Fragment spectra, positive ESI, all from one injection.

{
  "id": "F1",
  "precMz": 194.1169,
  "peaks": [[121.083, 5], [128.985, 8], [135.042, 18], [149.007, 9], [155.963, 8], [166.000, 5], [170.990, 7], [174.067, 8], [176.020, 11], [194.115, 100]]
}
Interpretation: Best ion formula, uncertain: C11H16NO2+. Observed at 5.1 min.

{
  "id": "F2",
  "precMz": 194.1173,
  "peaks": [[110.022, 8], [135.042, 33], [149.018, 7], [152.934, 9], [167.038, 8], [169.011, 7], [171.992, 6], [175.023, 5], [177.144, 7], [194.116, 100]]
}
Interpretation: C11H16NO2+; most likely C11H15NO2 as [M+H]+. No structure assigned. Observed at 5.1 min.

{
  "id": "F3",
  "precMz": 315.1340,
  "peaks": [[167.073, 24], [199.124, 23], [212.093, 40], [227.117, 40, "C14H15N2O+ (C3H4O3 lost)"], [228.116, 20], [255.112, 40, "C15H15N2O2+ (C2H4O2 lost)"], [272.114, 25], [287.137, 64, "C16H19N2O3+ (CO lost)"], [297.124, 87], [315.134, 100, "C17H19N2O4+ precursor"]]
}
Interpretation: Best ion formula, uncertain: C17H19N2O4+. Confidence 0.81. Observed at 5.1 min.

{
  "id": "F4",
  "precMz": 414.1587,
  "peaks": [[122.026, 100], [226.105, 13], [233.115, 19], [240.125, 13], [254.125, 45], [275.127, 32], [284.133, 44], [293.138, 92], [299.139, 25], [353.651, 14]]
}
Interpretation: No confident match or formula. Observed at 5.2 min.

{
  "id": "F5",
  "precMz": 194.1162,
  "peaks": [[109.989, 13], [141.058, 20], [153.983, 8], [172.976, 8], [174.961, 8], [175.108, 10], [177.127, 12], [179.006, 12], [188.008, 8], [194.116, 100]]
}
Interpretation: Best ion formula, uncertain: C11H16NO2+. This scan alone may not settle the call. Observed at 5.2 min.

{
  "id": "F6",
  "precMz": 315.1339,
  "peaks": [[132.011, 28], [213.135, 15, "C14H17N2+"], [227.117, 86, "C14H15N2O+ (C3H4O3 lost)"], [255.120, 31], [269.127, 32, "C16H17N2O2+ (CH2O2 lost)"], [287.138, 32, "C16H19N2O3+ (CO lost)"], [297.121, 38, "C17H17N2O3+ (H2O lost)"], [298.119, 14], [298.144, 24], [315.130, 100, "C17H19N2O4+ precursor"]]
}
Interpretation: Best ion formula, uncertain: C17H19N2O4+. Confidence 0.59. Observed at 5.3 min.

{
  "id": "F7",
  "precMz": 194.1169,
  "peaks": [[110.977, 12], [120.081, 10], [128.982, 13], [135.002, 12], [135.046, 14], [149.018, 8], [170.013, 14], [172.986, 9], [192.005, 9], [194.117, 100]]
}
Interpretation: Best ion formula, uncertain: C11H16NO2+. This scan alone may not settle the call. Observed at 5.3 min.

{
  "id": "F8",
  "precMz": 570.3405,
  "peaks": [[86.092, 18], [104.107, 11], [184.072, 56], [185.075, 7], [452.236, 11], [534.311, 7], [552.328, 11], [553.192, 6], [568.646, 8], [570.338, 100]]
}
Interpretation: Mass differences fit H2O to 552.328. Fragments with one fitting formula: 104.107 C5H14NO+. Often a marker: 104.107 (choline); isomers are possible. Observed at 5.3 min.

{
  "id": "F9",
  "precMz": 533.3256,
  "peaks": [[126.021, 34, "C2H8NO3S+"], [148.001, 19], [159.118, 15, "C9H19S+"], [462.266, 78, "C26H40NO4S+ (H9NO3 lost)"], [480.275, 100, "C26H42NO5S+ (2 H2O + NH3 lost)"], [481.285, 27], [498.277, 22], [516.302, 46], [517.294, 14, "C25H45N2O7S+ (CH4 lost)"], [518.232, 16]]
}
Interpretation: Tentatively Taurocholic acid, CC(CCC(=O)NCCS(=O)(=O)O)C1CCC2C3C(O)CC4CC(O)CCC4(C)C3CC(O)C12C or a related isomer (C26H45NO7S, [M+NH4]+). Class: Steroids and steroid derivatives. Confidence 0.65. Observed at 5.3 min.

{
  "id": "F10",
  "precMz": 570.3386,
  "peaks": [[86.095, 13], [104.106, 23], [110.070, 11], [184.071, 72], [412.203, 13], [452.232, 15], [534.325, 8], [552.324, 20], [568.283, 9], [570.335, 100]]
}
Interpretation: Mass differences fit H2O to 552.324. Fragments with one fitting formula: 104.106 C5H14NO+, 86.095 C5H12N+. Often a marker: 104.106 (choline); isomers are possible. Observed at 5.4 min.

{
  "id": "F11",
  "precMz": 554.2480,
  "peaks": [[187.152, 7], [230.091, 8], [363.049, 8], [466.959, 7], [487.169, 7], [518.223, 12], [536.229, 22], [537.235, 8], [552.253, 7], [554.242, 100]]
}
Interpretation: Mass differences fit 2 H2O to 518.223. Observed at 5.4 min.

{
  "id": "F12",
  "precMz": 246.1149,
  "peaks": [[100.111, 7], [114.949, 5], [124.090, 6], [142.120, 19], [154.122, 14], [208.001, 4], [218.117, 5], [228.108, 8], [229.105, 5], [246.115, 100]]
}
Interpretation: Best ion formula, uncertain: C11H20NO3S+. Observed at 5.4 min.

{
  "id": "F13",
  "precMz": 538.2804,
  "peaks": [[148.003, 54], [155.083, 7], [484.245, 20], [501.216, 5], [502.261, 20], [518.227, 8], [520.267, 11, "C26H43NNaO6S+ (H2O lost)"], [521.279, 6], [536.236, 7], [538.282, 100, "C26H45NNaO7S+ precursor"]]
}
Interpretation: C26H45NNaO7S+; most likely C26H45NO7S as [M+Na]+. No structure assigned. Class: Steroids and steroid derivatives. Confidence 0.97. Observed at 5.4 min.
Ranked candidates for C26H45NO7S [M+Na]+: taurohyocholic acid, CC(CCC(=O)NCCS(=O)(=O)O)C1CCC2C3C(O)C(O)C4CC(O)CCC4(C)C3CCC12C (7%); CC(CCC(=O)NCCS(=O)(=O)O)C1CCC2C3(O)CCC4CC(O)CCC4(C)C3CC(O)C12C (6%); CC(CCC(=O)NCCS(=O)(=O)O)C1CCC2C3C(O)CC4CC(O)CCC4(C)C3(O)CCC12C (4%); not listed (83%)

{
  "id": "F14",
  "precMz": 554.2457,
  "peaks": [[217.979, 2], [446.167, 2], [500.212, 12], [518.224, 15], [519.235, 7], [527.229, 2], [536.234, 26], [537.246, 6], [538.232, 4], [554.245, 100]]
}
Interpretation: Mass differences fit H2O to 536.234, 2 H2O to 518.224, 3 H2O to 500.212. Observed at 5.4 min.

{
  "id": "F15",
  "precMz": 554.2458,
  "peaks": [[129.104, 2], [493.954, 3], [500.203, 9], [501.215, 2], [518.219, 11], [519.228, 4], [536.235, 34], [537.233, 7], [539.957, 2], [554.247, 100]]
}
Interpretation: Candidate ion formulas, none certain: C27H37N3NaO8+ (70% of fragment height). Mass differences fit H2O to 536.235. Observed at 5.5 min.

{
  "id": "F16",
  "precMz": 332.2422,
  "peaks": [[85.027, 13, "C4H5O2+"], [103.038, 1, "C4H7O3+"], [124.123, 1], [144.098, 2], [145.048, 1, "C6H9O4+"], [153.128, 1], [255.161, 3], [256.091, 1], [292.080, 1], [332.242, 100, "C17H34NO5+ precursor"]]
}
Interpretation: The ion is C17H34NO5+. This scan alone may not settle the call. Confidence 0.95. Observed at 5.5 min.

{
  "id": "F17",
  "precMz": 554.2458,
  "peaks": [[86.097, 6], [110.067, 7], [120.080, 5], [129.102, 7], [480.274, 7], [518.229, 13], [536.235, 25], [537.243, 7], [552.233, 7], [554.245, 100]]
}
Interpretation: Mass differences fit H2O to 536.235. Observed at 5.5 min.

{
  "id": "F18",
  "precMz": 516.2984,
  "peaks": [[126.021, 61, "C2H8NO3S+"], [337.249, 20, "C24H33O+"], [460.249, 17], [462.268, 53], [478.259, 19], [480.272, 100, "C26H42NO5S+ (2 H2O lost)"], [481.285, 15], [496.274, 32], [497.277, 15], [498.283, 25, "C26H44NO6S+ (H2O lost)"]]
}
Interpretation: [M+H]+ of C26H45NO7S; probably taurohyocholic acid, CC(CCC(=O)NCCS(=O)(=O)O)C1CCC2C3C(O)C(O)C4CC(O)CCC4(C)C3CCC12C or a near isomer. Class: Steroids and steroid derivatives. Confidence 0.76. Observed at 5.5 min.
Ranked candidates for C26H45NO7S [M+H]+: taurohyocholic acid, CC(CCC(=O)NCCS(=O)(=O)O)C1CCC2C3C(O)C(O)C4CC(O)CCC4(C)C3CCC12C (16%); CC(CCC(=O)NCCS(=O)(=O)O)C1CCC2C3CC(O)C4CC(O)CCC4(C)C3CC(O)C12C (5%); CC(CCC(=O)NCCS(=O)(=O)O)C1CCC2C3(O)CCC4CC(O)CCC4(C)C3CC(O)C12C (3%); not listed (76%)

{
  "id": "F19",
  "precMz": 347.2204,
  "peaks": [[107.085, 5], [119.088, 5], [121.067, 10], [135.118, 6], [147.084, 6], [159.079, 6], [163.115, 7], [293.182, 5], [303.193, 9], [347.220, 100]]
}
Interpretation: Best ion formula, uncertain: C21H31O4+. Observed at 5.5 min.

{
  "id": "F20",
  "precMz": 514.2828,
  "peaks": [[126.021, 29, "C2H8NO3S+"], [147.114, 12, "C11H15+"], [335.234, 19, "C24H31O+"], [353.246, 29], [478.258, 42, "C26H40NO5S+ (2 H2O lost)"], [479.267, 13], [480.279, 15], [496.270, 100, "C26H42NO6S+ (H2O lost)"], [497.272, 25], [498.272, 15]]
}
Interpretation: C26H44NO7S+; most likely C26H43NO7S as [M+H]+. No structure assigned. Class: Steroids and steroid derivatives. Confidence 0.84. Observed at 5.5 min.
Ranked candidates for C26H43NO7S [M+H]+: CC(CCC(=O)NCCS(=O)(=O)O)C1CCC2C3C(=O)C(O)C4CC(O)CCC4(C)C3CCC12C (in silico) (11%); 7-oxo-taurodeoxycholate, CC(CCC(=O)NCCS(=O)(=O)O)C1CCC2C3C(=O)CC4CC(O)CCC4(C)C3CC(O)C12C (9%); not listed (80%)

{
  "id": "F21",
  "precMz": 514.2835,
  "peaks": [[126.021, 57, "C2H8NO3S+"], [145.100, 7, "C11H13+"], [227.143, 11], [335.237, 12], [353.247, 15], [460.256, 14], [478.262, 21, "C26H40NO5S+ (2 H2O lost)"], [479.267, 8], [496.273, 100, "C26H42NO6S+ (H2O lost)"], [497.277, 19]]
}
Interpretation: C26H44NO7S+; most likely C26H43NO7S as [M+H]+. No structure assigned. Class: Steroids and steroid derivatives. Confidence 0.83. Observed at 5.5 min.
Ranked candidates for C26H43NO7S [M+H]+: CC(CCC(=O)NCCS(=O)(=O)O)C1CCC2C3C(=O)C(O)C4CC(O)CCC4(C)C3CCC12C (in silico) (11%); 7-oxo-taurodeoxycholate, CC(CCC(=O)NCCS(=O)(=O)O)C1CCC2C3C(=O)CC4CC(O)CCC4(C)C3CC(O)C12C (9%); not listed (80%)

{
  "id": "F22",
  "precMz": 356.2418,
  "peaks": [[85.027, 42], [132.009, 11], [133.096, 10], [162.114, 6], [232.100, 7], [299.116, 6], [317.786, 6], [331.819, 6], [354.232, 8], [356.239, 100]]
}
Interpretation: Best ion formula, uncertain: C19H34NO5+. Observed at 5.5 min.

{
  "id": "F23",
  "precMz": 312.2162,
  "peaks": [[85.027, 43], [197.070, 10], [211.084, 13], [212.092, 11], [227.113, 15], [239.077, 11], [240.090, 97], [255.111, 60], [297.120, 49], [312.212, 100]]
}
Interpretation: Best ion formula, uncertain: C17H30NO4+. This scan alone may not settle the call. Some main peaks are unassigned, so the spectrum may be mixed. Observed at 5.6 min.

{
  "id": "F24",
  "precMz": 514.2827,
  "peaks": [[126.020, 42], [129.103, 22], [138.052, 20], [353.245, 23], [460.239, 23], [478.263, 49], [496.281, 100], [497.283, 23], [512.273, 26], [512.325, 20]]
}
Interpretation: The ion is C26H44NO7S+. This scan alone may not settle the call. Observed at 5.6 min.

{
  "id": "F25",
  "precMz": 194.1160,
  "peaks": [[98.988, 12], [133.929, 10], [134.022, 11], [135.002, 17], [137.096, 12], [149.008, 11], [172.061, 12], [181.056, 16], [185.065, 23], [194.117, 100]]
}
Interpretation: Best ion formula, uncertain: C11H16NO2+. This scan alone may not settle the call. Observed at 5.6 min.

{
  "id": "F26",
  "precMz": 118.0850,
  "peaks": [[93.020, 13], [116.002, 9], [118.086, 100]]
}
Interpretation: Best ion formula, uncertain: C5H12NO2+. This scan alone may not settle the call. Observed at 5.6 min.

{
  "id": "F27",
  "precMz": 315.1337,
  "peaks": [[184.106, 8], [211.083, 8], [226.110, 13], [227.113, 16], [240.091, 15], [255.111, 75, "C15H15N2O2+ (C2H4O2 lost)"], [297.122, 100, "C17H17N2O3+ (H2O lost)"], [298.121, 24], [300.286, 8], [315.132, 75, "C17H19N2O4+ precursor"]]
}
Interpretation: C17H19N2O4+; most likely C17H18N2O4 as [M+H]+. No structure assigned. This scan alone may not settle the call. Confidence 0.89. Observed at 5.6 min.

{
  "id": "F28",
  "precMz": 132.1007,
  "peaks": [[86.095, 100, "C5H12N+ (CH2O2 lost)"], [99.001, 11], [112.967, 10], [115.997, 13], [122.018, 5], [132.100, 85, "C6H14NO2+ precursor"]]
}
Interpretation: C6H14NO2+; most likely C6H13NO2 as [M+H]+. No structure assigned. Class: Carboxylic acids and derivatives. Confidence 0.86. Observed at 5.6 min.
Ranked candidates for C6H13NO2 [M+H]+: Isoleucine, CCC(C)C(N)C(=O)O (30%); Leucine, CC(C)CC(N)C(=O)O (5%); not listed (65%)

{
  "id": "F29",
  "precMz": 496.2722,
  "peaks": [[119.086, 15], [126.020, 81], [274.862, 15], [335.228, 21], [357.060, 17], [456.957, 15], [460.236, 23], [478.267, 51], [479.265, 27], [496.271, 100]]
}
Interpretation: The ion is C26H42NO6S+. This scan alone may not settle the call. Observed at 5.6 min.

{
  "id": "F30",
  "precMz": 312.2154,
  "peaks": [[81.069, 5, "C6H9+"], [85.026, 20, "C4H5O2+"], [105.003, 2], [107.085, 3, "C8H11+"], [109.099, 4], [144.105, 4], [180.054, 2], [253.148, 3], [297.122, 4], [312.217, 100, "C17H30NO4+ precursor"]]
}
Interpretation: Best ion formula, uncertain: C17H30NO4+. Class: Fatty Acyls. Confidence 0.90. Observed at 5.6 min.

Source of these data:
Organism: Mus musculus
Instrument: maXis
Health: autism spectrum disorder model
Study: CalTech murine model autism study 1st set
